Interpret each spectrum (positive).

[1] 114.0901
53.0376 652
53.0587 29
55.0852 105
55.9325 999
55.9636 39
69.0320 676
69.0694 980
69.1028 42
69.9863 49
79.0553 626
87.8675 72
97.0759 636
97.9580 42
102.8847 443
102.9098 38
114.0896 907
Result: Ion formula C6H12NO+; adduct and structure open. Elutes at 1639 s.

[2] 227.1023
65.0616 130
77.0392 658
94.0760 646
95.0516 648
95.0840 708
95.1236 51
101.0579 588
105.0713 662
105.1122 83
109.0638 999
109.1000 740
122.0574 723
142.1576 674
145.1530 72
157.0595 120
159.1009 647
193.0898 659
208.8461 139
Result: Best ion formula, uncertain: C13H16NaO2+. A better scan would help confirm this. Elutes at 1632 s.

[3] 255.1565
55.0541 500 C4H7+
57.0693 856 C4H9+
62.0187 348
79.0536 493 C6H7+
81.0677 653
97.0648 547 C6H9O+
105.0697 532 C8H9+
120.8984 308
131.0486 499 C9H7O+
133.0170 488
133.0987 495
136.0440 467
137.0940 506 C9H13O+
139.0735 493 C8H11O2+
153.0902 999 C9H13O2+
161.0926 448
181.0824 354
200.0943 488
Result: Best ion formula, uncertain: C14H23O4+. Elutes at 1629 s.
Candidates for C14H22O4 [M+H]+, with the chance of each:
  CCC(C)C(=O)OC1C2CCC1OC(=O)C(C)C2 0.06
  CC(C)(C)C(=O)CC1(O)OC(C(C)(C)C)=CC1=O 0.05
  none of these 0.89

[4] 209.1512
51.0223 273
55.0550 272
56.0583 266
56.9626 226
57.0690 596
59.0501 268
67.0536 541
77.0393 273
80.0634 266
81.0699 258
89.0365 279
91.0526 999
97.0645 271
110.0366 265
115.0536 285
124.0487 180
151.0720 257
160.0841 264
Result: Best ion formula, uncertain: C13H21O2+. Elutes at 1634 s.

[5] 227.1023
53.0342 45
67.0541 999 C5H7+
67.0889 81
81.0708 494
97.0625 495 C4H10NaO+
97.1054 37
98.1060 41
101.9891 27
103.0532 499 C8H7+
115.9760 509
116.0369 31
123.0812 497
123.1248 48
123.1521 35
152.0580 508
152.1120 38
152.1952 170
196.0039 349
Result: Best ion formula, uncertain: C13H16NaO2+. Elutes at 1628 s.
Candidates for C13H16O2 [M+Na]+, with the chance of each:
  Isobutyl cinnamate, CC(C)COC(=O)C=Cc1ccccc1 0.39
  Butyl cinnamate, CCCCOC(=O)C=Cc1ccccc1 0.07
  Phenethyl senecioate, CC(C)=CC(=O)OCCc1ccccc1 0.04
  none of these 0.50

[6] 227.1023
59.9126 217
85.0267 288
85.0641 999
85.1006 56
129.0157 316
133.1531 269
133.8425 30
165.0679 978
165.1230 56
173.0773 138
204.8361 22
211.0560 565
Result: Best ion formula, uncertain: C13H16NaO2+. A better scan would help confirm this. Elutes at 1633 s.

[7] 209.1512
56.0576 265
57.0686 999 C4H9+
79.0546 237 C6H7+
81.0694 242 C6H9+
95.0484 241 C6H7O+
97.9927 236
101.0598 254 C5H9O2+
105.0329 244 C7H5O+
117.9954 265
123.0437 238 C7H7O2+ (C6H14 lost)
125.0951 284 C8H13O+ (C5H8O lost)
131.0847 250 C10H11+ (C3H10O2 lost)
165.0898 239 C10H13O2+ (C3H8 lost)
167.1375 247
169.0867 236
193.0821 236
193.1205 240 C12H17O2+ (CH4 lost)
209.1514 710 C13H21O2+ precursor
Result: Best ion formula, uncertain: C13H21O2+. Elutes at 1638 s.

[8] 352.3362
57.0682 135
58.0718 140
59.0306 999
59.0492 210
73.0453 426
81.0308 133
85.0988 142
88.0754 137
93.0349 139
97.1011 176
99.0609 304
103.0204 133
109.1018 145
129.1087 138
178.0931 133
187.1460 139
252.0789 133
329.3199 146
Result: Low-mass fragments fit 97.1011 C7H13+, 88.0754 C4H10NO+, 59.0492 C3H7O+. Elutes at 1637 s.

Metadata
Sample origin: Brachypodium distachyon
Acquired on: 6520 Quadrupole Time-of-Flight LC/MS
Material: plant growth solution
Strain: Bd21 and SBW25
Title: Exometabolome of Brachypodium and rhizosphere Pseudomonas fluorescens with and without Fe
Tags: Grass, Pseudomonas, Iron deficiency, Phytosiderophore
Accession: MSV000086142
